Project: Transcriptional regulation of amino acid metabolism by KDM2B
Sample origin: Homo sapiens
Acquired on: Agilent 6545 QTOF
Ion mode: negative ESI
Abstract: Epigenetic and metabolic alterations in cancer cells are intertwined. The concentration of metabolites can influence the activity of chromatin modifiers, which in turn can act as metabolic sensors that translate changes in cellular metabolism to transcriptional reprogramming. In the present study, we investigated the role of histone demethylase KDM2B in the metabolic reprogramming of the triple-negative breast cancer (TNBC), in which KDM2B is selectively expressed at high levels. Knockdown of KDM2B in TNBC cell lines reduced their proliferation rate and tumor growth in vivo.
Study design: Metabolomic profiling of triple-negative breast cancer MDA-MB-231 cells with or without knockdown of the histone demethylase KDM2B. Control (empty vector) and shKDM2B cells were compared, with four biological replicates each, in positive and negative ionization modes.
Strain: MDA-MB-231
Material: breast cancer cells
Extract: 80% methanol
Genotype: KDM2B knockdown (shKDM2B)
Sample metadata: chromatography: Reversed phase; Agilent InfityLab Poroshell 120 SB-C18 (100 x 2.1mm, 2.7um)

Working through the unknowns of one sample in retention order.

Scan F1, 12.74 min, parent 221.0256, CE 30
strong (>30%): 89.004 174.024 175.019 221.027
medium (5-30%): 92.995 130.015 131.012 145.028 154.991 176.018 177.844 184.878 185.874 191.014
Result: Mass differences fit CH2O to 191.014, CH2O2 to 175.019. No confident formula. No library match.

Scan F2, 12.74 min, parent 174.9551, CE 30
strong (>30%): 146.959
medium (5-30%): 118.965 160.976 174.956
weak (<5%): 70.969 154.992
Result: Likely calcium adduct ion: CaC3H3O6-. A better scan would help confirm this.

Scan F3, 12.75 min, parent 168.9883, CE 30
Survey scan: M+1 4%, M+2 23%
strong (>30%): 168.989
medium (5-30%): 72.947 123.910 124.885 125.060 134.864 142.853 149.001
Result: Reads as inorganic or metal-containing ion.

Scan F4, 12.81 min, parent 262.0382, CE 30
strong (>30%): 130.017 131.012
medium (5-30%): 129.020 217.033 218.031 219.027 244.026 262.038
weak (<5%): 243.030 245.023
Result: Reads as metal adduct ion.

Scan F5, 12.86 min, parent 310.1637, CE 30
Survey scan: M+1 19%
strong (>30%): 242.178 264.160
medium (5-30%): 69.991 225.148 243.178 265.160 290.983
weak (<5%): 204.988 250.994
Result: Ion formula C14H25NNaO5-; adduct and structure open. This ion alone may not settle the call.

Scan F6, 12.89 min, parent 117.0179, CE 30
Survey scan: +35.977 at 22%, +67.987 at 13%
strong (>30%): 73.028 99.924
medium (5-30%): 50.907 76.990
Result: Reads as inorganic or metal-containing ion. A better scan would help confirm this.

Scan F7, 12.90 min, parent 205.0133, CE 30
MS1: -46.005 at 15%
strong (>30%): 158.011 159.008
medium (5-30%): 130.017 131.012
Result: Best ion formula, uncertain: C10H5O5-. This ion alone may not settle the call.

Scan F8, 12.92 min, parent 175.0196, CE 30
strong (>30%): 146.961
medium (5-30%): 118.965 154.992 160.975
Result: Reads as inorganic or metal-containing ion.

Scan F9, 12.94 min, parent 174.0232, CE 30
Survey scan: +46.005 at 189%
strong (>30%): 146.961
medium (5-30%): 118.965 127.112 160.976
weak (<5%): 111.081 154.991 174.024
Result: Reads as inorganic or metal-containing ion.

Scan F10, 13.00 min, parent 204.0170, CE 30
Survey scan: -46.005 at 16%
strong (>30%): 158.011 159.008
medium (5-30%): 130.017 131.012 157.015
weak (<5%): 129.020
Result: Mass differences fit CH2O2 to 158.011, C2H2O3 to 130.017. Formula candidates: C5H7N3O4P-, score 0.23. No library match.

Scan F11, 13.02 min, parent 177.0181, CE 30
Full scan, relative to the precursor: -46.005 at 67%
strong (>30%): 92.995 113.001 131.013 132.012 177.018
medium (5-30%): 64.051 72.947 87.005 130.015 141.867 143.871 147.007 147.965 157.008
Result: Mass differences fit CH2O to 147.007, CH2O2 + H2O to 113.001. No confident formula. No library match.

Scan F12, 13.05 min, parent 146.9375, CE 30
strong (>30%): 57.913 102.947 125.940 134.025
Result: Reads as inorganic or metal-containing ion.

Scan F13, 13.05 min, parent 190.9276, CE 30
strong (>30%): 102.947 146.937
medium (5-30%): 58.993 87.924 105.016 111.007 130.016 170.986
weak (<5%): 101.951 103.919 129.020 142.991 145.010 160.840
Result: Reads as inorganic or metal-containing ion.

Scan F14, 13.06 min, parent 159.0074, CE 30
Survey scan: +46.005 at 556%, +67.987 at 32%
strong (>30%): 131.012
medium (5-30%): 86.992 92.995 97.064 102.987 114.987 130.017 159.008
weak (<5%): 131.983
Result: C9H3O3-; most likely C9H4O3 as [M-H]-. No structure assigned.

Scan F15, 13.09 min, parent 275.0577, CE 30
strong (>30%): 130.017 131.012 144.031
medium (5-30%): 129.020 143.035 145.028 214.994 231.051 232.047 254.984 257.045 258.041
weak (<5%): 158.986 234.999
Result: Likely nickel adduct ion: NiC12H15N3O-.

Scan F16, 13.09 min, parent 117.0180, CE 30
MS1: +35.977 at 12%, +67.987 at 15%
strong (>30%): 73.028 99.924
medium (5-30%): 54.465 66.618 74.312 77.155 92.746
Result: Reads as inorganic or metal-containing ion. A better scan would help confirm this.

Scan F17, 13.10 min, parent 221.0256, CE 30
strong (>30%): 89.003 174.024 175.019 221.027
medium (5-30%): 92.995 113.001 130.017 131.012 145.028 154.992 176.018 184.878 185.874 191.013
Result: Mass differences fit CH2O to 191.013, CH2O2 to 175.019. No confident formula. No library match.

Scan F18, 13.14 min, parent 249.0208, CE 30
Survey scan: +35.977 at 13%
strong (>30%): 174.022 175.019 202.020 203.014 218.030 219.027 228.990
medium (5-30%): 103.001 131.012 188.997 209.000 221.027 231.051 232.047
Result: Mass differences fit CH2O2 to 203.014, C2H2O3 to 175.019. No confident formula. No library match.

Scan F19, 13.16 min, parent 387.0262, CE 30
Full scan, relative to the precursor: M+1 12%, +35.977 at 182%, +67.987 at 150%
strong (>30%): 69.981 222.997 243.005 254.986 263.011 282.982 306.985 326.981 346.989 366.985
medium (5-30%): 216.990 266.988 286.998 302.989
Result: Formula candidates: C15H10F3N2O5S-, score 0.30. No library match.

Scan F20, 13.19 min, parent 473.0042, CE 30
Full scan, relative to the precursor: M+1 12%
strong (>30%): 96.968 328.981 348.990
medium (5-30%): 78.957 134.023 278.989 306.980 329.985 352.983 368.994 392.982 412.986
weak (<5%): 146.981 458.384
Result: Reads as inorganic or metal-containing ion.

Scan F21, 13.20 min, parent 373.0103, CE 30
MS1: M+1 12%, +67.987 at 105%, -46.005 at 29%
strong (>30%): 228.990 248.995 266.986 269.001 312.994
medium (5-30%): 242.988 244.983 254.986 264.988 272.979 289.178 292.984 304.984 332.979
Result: Reads as metal adduct ion.

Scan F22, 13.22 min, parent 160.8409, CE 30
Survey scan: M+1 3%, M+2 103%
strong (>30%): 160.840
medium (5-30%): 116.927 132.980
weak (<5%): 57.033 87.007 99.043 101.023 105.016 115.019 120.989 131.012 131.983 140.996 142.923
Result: Reads as inorganic or metal-containing ion. A better scan would help confirm this.

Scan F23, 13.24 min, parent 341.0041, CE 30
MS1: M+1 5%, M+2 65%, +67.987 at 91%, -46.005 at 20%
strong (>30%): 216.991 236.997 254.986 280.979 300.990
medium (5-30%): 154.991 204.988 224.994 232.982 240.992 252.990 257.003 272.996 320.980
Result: Reads as metal adduct ion.

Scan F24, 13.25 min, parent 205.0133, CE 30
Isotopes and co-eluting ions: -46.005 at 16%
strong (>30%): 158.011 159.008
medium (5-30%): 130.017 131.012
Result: Best ion formula, uncertain: C10H5O5-. This ion alone may not settle the call.

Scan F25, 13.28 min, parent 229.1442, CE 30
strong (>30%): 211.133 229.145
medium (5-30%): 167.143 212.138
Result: Mass differences fit H2O to 211.133. Formula candidates: C12H21O4-, score 0.96. Under C12H21O4-: assigned ions: 211.133 C12H19O3-, 167.143 C11H19O-. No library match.

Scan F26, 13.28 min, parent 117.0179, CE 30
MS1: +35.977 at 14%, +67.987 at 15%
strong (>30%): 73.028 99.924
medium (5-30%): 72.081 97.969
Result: Reads as inorganic or metal-containing ion. A better scan would help confirm this.

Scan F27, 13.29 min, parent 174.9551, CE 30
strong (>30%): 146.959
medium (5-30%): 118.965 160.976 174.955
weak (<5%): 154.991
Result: Likely calcium adduct ion: CaC3H3O6-. A better scan would help confirm this.

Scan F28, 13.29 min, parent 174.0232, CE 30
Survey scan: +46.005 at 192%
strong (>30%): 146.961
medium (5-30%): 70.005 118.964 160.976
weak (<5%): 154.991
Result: Reads as inorganic or metal-containing ion.

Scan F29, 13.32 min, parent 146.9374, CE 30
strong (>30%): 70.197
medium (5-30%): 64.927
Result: Reads as inorganic or metal-containing ion. A better scan would help confirm this.
